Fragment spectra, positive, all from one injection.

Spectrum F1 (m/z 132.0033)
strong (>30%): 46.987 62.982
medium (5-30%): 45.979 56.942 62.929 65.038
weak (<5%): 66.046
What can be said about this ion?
Likely inorganic or metal-containing ion. Confidence 0.80. Eluted at 544 s.

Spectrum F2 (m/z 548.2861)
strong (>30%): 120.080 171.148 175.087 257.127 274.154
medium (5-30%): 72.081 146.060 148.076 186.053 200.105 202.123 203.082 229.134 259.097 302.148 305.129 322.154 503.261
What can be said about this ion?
C30H38N5O5+; most likely C30H37N5O5 as [M+H]+. No structure assigned. A better scan would help confirm this. Confidence 0.72. Eluted at 548 s.
Peaks:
322.154 = C19H20N3O2+
305.129 = C19H17N2O2+
302.148 = C16H20N3O3+
274.154 = C15H20N3O2+
257.127 = C15H17N2O2+
229.134 = C14H17N2O+
202.123 = C13H16NO+
200.105 = C11H12N4+•
175.087 = C10H11N2O+
171.148 = C9H19N2O+
148.076 = C9H10NO+
146.060 = C9H8NO+
120.080 = C8H10N+
72.081 = C4H10N+

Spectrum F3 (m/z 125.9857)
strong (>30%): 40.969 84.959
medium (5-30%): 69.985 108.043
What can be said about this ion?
Likely inorganic or metal-containing ion. Confidence 0.80. Eluted at 546 s.

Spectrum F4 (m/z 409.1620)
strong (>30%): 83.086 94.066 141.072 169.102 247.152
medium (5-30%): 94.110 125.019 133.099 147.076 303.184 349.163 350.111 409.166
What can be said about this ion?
Ion formula probably C22H26NaO6+. A better scan would help confirm this. Eluted at 557 s.

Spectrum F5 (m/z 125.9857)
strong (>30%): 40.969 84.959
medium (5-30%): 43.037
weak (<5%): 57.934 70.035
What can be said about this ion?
Likely inorganic or metal-containing ion. A better scan would help confirm this. Confidence 0.78. Eluted at 537 s.

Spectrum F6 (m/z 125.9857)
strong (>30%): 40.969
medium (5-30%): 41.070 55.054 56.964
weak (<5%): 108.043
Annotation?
Likely inorganic or metal-containing ion. A better scan would help confirm this. Confidence 0.78. Eluted at 537 s.

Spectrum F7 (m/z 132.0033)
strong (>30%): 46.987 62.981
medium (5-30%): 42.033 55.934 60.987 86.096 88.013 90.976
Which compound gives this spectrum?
Likely inorganic or metal-containing ion. Confidence 0.80. Eluted at 541 s.

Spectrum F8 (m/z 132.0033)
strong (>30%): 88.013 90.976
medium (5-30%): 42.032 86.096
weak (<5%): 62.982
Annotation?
Likely salt cluster ion: C3H4NO2Na2+. A better scan would help confirm this. Confidence 0.95. Eluted at 547 s.

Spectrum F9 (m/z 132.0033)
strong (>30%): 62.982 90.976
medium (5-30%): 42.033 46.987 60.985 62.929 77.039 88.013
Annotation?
Likely inorganic or metal-containing ion. Confidence 0.80. Eluted at 545 s.

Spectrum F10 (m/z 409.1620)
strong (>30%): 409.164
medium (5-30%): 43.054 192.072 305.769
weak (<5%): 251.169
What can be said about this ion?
Ion formula probably C22H26NaO6+. A better scan would help confirm this. Eluted at 552 s.

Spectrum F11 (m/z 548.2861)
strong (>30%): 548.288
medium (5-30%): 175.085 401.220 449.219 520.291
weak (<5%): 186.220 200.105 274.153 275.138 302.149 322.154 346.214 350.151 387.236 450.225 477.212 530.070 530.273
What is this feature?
C30H38N5O5+; most likely C30H37N5O5 as [M+H]+. No structure assigned. Confidence 0.78. Eluted at 548 s.
Peaks:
548.288 = C30H38N5O5+ precursor
530.273 = C30H36N5O4+ (H2O lost)
520.291 = C29H38N5O4+ (CO lost)
477.212 = C26H29N4O5+ (C4H9N lost)
449.219 = C25H29N4O4+ (C5H9NO lost)
387.236 = C21H31N4O3+ (C9H7NO2 lost)
322.154 = C19H20N3O2+
302.149 = C16H20N3O3+
275.138 = C15H19N2O3+
274.153 = C15H20N3O2+
186.220 = C12H28N+
175.085 = C8H9N5+•

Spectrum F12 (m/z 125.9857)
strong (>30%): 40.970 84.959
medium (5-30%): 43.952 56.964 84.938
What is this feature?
Likely inorganic or metal-containing ion. Confidence 0.80. Eluted at 549 s.

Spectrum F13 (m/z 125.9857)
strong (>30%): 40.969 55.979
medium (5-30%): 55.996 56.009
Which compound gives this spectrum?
Likely inorganic or metal-containing ion. Confidence 0.65. Eluted at 550 s.

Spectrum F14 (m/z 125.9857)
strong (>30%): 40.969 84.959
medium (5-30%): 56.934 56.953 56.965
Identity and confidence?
Likely inorganic or metal-containing ion. Confidence 0.80. Eluted at 541 s.

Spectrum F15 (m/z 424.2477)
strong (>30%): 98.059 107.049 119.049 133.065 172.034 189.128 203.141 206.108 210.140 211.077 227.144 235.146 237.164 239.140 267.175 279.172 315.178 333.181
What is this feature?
Ion formula probably C26H34NO4+. A better scan would help confirm this. Confidence 0.77. Eluted at 539 s.
Peaks:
267.175 = C19H23O+ (C7H11NO3 lost)
237.164 = C18H21+ (C8H13NO4 lost)
227.144 = C16H19O+ (C10H15NO3 lost)
210.140 = C16H18+•
206.108 = C16H14+•
203.141 = C14H19O+
189.128 = C13H17O+
119.049 = C8H7O+
107.049 = C7H7O+
98.059 = C5H8NO+

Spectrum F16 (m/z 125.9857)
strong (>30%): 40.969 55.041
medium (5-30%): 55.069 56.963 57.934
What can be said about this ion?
Likely inorganic or metal-containing ion. Confidence 0.80. Eluted at 554 s.

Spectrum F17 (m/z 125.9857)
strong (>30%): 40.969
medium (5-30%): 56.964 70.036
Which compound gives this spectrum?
Likely inorganic or metal-containing ion. Confidence 0.65. Eluted at 541 s.

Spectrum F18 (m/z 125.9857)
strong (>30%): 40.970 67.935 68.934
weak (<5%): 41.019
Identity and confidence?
Likely inorganic or metal-containing ion. Confidence 0.65. Eluted at 544 s.

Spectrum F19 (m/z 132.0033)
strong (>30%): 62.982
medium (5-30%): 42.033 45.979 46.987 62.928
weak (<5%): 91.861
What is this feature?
Likely inorganic or metal-containing ion. Confidence 0.80. Eluted at 540 s.

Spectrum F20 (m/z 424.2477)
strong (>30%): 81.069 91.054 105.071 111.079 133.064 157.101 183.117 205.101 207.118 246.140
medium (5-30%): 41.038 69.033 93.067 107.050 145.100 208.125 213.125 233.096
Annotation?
Ion formula probably C26H34NO4+. A better scan would help confirm this. Confidence 0.77. Eluted at 539 s.
Peaks:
246.140 = C19H18+•
233.096 = C17H13O+ (C9H21NO3 lost)
208.125 = C16H16+•
205.101 = C16H13+
183.117 = C14H15+
157.101 = C12H13+
133.064 = C9H9O+
107.050 = C7H7O+
91.054 = C7H7+
81.069 = C6H9+
69.033 = C4H5O+
41.038 = C3H5+

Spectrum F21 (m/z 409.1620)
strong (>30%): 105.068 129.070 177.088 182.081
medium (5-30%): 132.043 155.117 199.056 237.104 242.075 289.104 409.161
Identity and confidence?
Ion formula probably C22H26NaO6+. A better scan would help confirm this. Eluted at 555 s.

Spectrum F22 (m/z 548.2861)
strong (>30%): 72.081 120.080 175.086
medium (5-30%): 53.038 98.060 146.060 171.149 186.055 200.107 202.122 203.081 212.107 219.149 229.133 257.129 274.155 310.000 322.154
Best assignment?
C30H38N5O5+; most likely C30H37N5O5 as [M+H]+. No structure assigned. A better scan would help confirm this. Confidence 0.72. Eluted at 547 s.
Peaks:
322.154 = C19H20N3O2+
274.155 = C15H20N3O2+
229.133 = C14H17N2O+
219.149 = C13H19N2O+
212.107 = C14H14NO+
203.081 = C11H11N2O2+
202.122 = C13H16NO+
200.107 = C13H14NO+
186.055 = C11H8NO2+
175.086 = C10H11N2O+
171.149 = C9H19N2O+
146.060 = C9H8NO+
120.080 = C8H10N+
98.060 = C5H8NO+
72.081 = C4H10N+
53.038 = C4H5+

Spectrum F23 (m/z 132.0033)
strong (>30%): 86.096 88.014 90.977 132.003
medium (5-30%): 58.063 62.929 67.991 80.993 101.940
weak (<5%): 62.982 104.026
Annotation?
Likely salt cluster ion: C3H4NO2Na2+. A better scan would help confirm this. Confidence 0.95. Eluted at 544 s.

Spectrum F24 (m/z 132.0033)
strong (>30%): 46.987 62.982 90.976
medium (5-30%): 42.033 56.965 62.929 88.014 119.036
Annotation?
Likely inorganic or metal-containing ion. Confidence 0.80. Eluted at 540 s.

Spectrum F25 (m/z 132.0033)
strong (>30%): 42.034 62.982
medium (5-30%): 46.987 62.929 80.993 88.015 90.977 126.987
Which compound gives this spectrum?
Likely inorganic or metal-containing ion. Confidence 0.80. Eluted at 544 s.

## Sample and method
Sample origin: Aspergillus section Flavi
MS platform: Agilent Quadrupole Time-of-Flight LC/MS
Preparation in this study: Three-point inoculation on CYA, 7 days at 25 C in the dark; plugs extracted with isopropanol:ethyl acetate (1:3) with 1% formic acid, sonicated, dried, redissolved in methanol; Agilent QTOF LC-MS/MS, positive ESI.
Run details: material: agar culture plugs; extract: isopropanol:ethyl acetate (1:3) with 1% formic acid; time: 7 days; medium: Czapek yeast agar (CYA)
Data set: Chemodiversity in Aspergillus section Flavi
